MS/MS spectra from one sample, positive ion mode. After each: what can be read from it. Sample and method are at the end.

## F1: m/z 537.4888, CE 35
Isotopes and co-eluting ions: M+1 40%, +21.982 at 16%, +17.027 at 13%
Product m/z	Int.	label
81.0698	39	C6H9+
83.0855	36	C6H11+
95.0855	39	C7H11+
97.1010	34	C7H13+
135.1167	36	C10H15+
219.2108	40	C16H27+
237.2213	85	C16H29O+
265.2527	77	C18H33O+
282.2793	100
501.4674	46	C34H61O2+ (loss of 2 H2O)
What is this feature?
Composition C34H65O4+; not identified further. RT = 8.1 min

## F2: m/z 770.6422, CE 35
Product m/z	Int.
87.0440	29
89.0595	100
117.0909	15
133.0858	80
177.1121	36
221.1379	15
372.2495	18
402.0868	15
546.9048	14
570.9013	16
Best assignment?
Best ion formula, uncertain: C45H86NO8+. The spectrum may be mixed. RT = 8.1 min

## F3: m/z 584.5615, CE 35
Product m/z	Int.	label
87.0440	20	C4H7O2+
89.0596	100
103.0389	22	C4H7O3+
133.0859	74
177.1122	37
241.2162	32	C15H29O2+
282.2789	25	C18H36NO+
371.2287	96
566.5505	47	C36H72NO3+ (loss of H2O)
584.5605	23	C36H74NO4+ (precursor)
Which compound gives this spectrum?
Tentatively the lipid Cer 36:0;O3 (C36H73NO4, [M+H]+). A better scan would help confirm this. The spectrum may be mixed. RT = 8.1 min

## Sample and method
Organism or sample type: Homo sapiens
Acquired on: Obitrap ID-X Tribrid
Sample metadata: material: tibial bone; clinical group: deceased body donor; decomposition stage: Skeletonised; method: reversed-phase C18, positive ESI, lipidomics; time: 834 days post-mortem
Title: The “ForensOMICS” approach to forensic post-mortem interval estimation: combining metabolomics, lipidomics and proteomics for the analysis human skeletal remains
